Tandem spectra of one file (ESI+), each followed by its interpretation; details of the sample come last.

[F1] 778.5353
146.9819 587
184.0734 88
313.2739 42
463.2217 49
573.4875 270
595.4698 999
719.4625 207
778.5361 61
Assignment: Best ion formula, uncertain: C42H78NNaO8P+. Likely class: Glycerophospholipids. Estimated probability 0.51. Retention 1077 s.
Fragment ions: m/z 146.9819 C2H5NaO4P+; m/z 313.2739 C19H37O3+; m/z 463.2217 C23H37NaO6P+; m/z 573.4875 C37H65O4+; m/z 719.4625 C39H69NaO8P+ (loss of C3H9N); m/z 778.5361 C42H78NNaO8P+ precursor

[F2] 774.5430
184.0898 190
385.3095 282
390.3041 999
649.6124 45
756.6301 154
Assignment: Best ion formula, uncertain: C45H77NO7P+. A better scan would help confirm this. Estimated probability 0.82. Retention 1193 s.
Fragment ions: m/z 385.3095 C26H41O2+

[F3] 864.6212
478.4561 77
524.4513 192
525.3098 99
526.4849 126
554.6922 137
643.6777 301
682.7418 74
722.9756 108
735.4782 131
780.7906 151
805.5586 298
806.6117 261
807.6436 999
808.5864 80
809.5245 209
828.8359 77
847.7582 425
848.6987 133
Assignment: Best ion formula, uncertain: C46H90NO11S+. A better scan would help confirm this. Retention 1044 s.

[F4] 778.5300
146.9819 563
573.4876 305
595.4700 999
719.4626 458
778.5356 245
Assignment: Best ion formula, uncertain: C42H78NNaO8P+. Likely class: Glycerophospholipids. Estimated probability 0.51. Retention 1052 s.
Fragment ions: m/z 146.9819 C2H5NaO4P+; m/z 573.4876 C37H65O4+; m/z 719.4626 C39H69NaO8P+ (loss of C3H9N); m/z 778.5356 C42H78NNaO8P+ precursor

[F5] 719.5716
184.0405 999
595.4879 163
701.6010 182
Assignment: Best ion formula, uncertain: C39H80N2O7P+. A better scan would help confirm this. Retention 1051 s.

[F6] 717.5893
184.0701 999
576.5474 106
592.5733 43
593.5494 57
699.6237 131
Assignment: Best ion formula, uncertain: C40H82N2O6P+. A better scan would help confirm this. Retention 1162 s.

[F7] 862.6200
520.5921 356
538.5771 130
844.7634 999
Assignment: Best ion formula, uncertain: C46H88NO13+. A better scan would help confirm this. Much of the strong signal is not assigned to this ion. Retention 1100 s.

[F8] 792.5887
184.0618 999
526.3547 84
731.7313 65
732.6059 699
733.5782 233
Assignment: Best ion formula, uncertain: C46H83NO7P+. Retention 1195 s.

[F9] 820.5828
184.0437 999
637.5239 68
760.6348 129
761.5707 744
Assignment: Best ion formula, uncertain: C47H83NO8P+. Retention 1160 s.
Fragment ions: m/z 761.5707 C45H80NO6P+•

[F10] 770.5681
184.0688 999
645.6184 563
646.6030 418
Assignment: Best ion formula, uncertain: C43H81NO8P+. Much of the strong signal is not assigned to this ion. Retention 1092 s.

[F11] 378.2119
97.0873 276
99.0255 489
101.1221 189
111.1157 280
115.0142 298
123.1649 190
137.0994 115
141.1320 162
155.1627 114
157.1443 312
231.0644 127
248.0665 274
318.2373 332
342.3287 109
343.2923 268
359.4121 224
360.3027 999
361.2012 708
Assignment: Low-mass fragments fit 157.1443 C7H17N4+. Formula: undetermined. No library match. Retention 1089 s.

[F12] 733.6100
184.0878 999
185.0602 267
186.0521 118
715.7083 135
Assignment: Ranked ion formulas (unconfirmed): C42H86O7P+ 0.35. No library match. Retention 1223 s.

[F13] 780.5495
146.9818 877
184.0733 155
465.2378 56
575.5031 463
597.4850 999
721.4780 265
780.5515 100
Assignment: Likely formula C42H80NO8P ([M+Na]+, ion C42H80NNaO8P+). Likely class: Glycerophospholipids. Estimated probability 0.83. Retention 1159 s.
Fragment ions: m/z 146.9818 C2H5NaO4P+; m/z 465.2378 C23H39NaO6P+; m/z 575.5031 C37H67O4+; m/z 721.4780 C39H71NaO8P+ (loss of C3H9N); m/z 780.5515 C42H80NNaO8P+ precursor

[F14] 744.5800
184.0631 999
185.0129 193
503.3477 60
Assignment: Best ion formula, uncertain: C42H81NO7P+. The selected precursor is its M+2 isotope peak. Retention 1198 s.

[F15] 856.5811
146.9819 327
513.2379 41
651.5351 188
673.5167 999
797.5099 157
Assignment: Tentatively the lipid PC 40:6 (C48H84NO8P, [M+Na]+). Estimated probability 0.61. Retention 1215 s.
Fragment ions: m/z 146.9819 C2H5NaO4P+; m/z 513.2379 C27H39NaO6P+; m/z 651.5351 C43H71O4+; m/z 797.5099 C45H75NaO8P+ (loss of C3H9N)

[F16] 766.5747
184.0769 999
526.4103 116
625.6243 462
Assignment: Best ion formula, uncertain: C44H81NO7P+. Retention 1177 s.

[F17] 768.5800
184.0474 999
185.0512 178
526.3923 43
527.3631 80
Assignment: Best ion formula, uncertain: C44H81NO7P+. The selected precursor is its M+2 isotope peak. Retention 1182 s.

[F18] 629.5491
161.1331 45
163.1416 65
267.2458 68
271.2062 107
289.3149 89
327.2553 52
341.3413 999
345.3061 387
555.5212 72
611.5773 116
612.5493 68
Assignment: Best ion formula, uncertain: C41H73O4+. Estimated probability 0.59. Retention 1079 s.
Fragment ions: m/z 161.1331 C12H17+; m/z 271.2062 C19H27O+; m/z 341.3413 C22H45O2+

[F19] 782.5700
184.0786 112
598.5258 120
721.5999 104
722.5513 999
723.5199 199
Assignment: Best ion formula, uncertain: C44H81NO8P+. A better scan would help confirm this. Retention 1147 s.

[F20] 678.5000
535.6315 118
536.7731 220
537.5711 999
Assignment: Reads as inorganic or metal-containing ion. Estimated probability 0.65. Retention 1087 s.

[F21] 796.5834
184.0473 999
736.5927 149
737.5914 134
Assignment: Best ion formula, uncertain: C45H83NO8P+. A better scan would help confirm this. Much of the strong signal is not assigned to this ion. Retention 1182 s.

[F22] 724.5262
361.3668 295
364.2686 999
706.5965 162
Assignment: Best ion formula, uncertain: C41H75NO7P+. Retention 1211 s.

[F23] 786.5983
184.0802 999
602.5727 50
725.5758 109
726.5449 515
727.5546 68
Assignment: Best ion formula, uncertain: C44H85NO8P+. Retention 1226 s.

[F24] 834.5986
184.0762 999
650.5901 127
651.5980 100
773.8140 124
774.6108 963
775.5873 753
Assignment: Likely formula C48H84NO8P ([M+H]+, ion C48H85NO8P+). Estimated probability 0.81. Retention 1200 s.
Fragment ions: m/z 184.0762 C12H10NO+; m/z 775.5873 C46H82NO6P+•

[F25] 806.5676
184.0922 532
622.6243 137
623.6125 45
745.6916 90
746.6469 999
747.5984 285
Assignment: Best ion formula, uncertain: C46H81NO8P+. A better scan would help confirm this. Much of the strong signal is not assigned to this ion. Retention 1055 s.

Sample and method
Acquired on: LTQ Velos ETD
Study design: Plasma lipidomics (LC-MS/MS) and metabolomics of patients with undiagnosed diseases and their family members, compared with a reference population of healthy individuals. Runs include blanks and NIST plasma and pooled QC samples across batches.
Method: LC-MS/MS lipidomics, positive mode
Run type: pooled QC
Project: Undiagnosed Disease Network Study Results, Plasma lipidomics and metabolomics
